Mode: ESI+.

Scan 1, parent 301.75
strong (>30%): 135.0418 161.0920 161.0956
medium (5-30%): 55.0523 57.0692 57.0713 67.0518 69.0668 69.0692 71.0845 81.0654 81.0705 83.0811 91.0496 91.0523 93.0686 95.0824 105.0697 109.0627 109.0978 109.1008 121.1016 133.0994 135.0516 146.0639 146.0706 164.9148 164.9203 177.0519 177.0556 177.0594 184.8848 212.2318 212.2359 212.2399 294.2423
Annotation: No annotation. RT 1464 s.

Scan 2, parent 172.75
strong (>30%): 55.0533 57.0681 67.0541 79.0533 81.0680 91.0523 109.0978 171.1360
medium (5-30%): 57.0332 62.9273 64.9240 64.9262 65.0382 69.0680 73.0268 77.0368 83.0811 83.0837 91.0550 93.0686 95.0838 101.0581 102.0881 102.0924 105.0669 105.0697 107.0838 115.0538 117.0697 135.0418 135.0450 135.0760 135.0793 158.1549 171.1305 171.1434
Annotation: No confident match or formula. RT 1464 s.

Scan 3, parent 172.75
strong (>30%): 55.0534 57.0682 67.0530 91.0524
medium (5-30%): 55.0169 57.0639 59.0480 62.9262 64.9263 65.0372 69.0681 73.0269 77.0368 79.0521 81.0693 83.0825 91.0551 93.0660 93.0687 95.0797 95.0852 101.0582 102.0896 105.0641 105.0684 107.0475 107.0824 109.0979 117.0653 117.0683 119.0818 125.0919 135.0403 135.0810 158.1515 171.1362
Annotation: Unknown. RT 1463 s.

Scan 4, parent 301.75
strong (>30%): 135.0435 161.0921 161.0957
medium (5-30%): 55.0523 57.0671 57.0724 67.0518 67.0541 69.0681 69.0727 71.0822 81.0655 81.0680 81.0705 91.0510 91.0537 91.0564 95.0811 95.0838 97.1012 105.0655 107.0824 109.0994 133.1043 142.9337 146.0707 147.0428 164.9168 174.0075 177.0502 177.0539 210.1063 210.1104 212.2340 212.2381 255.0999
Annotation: By mass alone: 97.1012 C7H13+, 67.0541 C5H7+. RT 1463 s.

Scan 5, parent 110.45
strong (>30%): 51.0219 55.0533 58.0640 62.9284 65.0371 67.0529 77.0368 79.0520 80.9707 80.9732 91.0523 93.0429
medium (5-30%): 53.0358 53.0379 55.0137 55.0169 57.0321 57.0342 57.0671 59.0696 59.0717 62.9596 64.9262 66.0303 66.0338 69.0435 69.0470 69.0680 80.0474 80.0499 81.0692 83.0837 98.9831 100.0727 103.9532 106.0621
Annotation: Unassigned. RT 1465 s.

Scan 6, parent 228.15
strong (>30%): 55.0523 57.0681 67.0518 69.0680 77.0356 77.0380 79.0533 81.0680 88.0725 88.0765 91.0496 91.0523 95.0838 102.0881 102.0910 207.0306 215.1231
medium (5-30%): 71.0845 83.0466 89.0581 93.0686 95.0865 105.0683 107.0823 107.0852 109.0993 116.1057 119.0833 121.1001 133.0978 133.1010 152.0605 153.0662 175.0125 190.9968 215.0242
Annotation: By mass alone: 133.1010 C10H13+, 107.0852 C8H11+. RT 1464 s.

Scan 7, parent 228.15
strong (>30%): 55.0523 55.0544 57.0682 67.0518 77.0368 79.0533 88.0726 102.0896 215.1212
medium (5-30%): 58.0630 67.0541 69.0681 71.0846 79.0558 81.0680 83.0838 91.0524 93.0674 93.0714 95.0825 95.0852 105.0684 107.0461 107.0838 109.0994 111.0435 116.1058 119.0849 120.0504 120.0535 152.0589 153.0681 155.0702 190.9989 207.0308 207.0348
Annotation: By mass alone: 95.0852 C7H11+, 67.0541 C5H7+, 55.0544 C4H7+. RT 1463 s.

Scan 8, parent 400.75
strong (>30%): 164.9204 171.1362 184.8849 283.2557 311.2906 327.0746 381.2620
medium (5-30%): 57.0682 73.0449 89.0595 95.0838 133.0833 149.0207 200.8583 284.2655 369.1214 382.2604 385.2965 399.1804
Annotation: By mass alone: 89.0595 C4H9O2+. RT 1463 s.

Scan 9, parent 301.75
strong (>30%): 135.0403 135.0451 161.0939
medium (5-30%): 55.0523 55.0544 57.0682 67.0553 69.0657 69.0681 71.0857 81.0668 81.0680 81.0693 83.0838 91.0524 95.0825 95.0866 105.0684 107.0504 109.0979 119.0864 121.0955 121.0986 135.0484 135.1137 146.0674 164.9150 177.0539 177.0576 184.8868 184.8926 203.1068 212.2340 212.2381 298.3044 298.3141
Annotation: By mass alone: 71.0857 C5H11+, 55.0544 C4H7+. RT 1463 s.

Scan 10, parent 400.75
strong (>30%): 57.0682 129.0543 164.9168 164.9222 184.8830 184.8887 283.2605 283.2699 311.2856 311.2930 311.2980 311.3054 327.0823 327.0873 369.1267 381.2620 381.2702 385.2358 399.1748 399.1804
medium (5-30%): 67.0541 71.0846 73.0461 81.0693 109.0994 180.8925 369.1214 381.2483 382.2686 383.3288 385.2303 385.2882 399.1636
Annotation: By mass alone: 129.0543 C6H9O3+, 67.0541 C5H7+. RT 1464 s.

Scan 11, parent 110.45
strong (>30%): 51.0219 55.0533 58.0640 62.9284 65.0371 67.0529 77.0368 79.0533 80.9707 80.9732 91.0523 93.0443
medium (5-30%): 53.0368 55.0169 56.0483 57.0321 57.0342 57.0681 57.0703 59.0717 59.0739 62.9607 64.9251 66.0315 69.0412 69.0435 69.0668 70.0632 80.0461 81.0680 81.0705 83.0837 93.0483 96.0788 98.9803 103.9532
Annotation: No confident match or formula. RT 1464 s.

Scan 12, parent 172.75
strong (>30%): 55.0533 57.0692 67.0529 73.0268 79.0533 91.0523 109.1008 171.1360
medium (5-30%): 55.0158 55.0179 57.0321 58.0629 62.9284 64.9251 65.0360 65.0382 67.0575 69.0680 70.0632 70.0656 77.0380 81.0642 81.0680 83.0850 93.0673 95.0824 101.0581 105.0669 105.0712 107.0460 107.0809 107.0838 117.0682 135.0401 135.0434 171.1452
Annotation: Unknown. RT 1465 s.

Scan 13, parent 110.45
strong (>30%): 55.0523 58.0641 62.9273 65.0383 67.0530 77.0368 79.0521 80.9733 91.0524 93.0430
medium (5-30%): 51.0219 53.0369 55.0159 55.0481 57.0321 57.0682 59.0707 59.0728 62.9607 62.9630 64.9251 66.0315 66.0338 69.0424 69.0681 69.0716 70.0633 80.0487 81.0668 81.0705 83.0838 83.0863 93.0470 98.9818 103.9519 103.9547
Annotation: No confident match or formula. RT 1463 s.

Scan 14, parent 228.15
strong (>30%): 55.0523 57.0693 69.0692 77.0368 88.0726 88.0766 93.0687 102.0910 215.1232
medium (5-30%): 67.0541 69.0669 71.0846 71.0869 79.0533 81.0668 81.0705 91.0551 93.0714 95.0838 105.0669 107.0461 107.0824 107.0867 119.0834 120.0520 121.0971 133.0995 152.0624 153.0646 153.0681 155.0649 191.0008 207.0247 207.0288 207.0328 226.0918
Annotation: By mass alone: 121.0971 C4H13N2O2+, 67.0541 C5H7+. RT 1463 s.

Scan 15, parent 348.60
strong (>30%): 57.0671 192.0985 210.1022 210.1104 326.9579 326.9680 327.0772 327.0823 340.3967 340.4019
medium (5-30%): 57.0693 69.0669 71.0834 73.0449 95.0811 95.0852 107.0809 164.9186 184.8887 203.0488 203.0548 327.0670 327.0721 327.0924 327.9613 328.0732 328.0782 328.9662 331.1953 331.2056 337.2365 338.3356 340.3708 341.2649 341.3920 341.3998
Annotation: By mass alone: 95.0852 C7H11+. RT 1463 s.

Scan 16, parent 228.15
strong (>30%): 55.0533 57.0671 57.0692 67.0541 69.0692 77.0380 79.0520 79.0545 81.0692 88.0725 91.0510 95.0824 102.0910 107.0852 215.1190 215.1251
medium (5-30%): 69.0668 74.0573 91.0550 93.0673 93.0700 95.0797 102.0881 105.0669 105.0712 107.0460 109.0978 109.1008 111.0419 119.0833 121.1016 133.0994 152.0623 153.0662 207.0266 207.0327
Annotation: By mass alone: 121.1016 C9H13+, 107.0852 C8H11+, 93.0700 C7H9+, 79.0545 C6H7+, 67.0541 C5H7+. RT 1465 s.

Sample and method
Study organism: Water
Preparation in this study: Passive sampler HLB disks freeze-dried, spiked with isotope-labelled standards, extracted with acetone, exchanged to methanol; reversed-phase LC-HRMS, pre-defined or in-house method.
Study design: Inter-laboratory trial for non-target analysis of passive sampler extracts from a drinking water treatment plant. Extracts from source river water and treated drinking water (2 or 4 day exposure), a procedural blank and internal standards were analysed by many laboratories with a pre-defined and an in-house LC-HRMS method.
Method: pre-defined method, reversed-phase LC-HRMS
Material: drinking water passive sampler extract
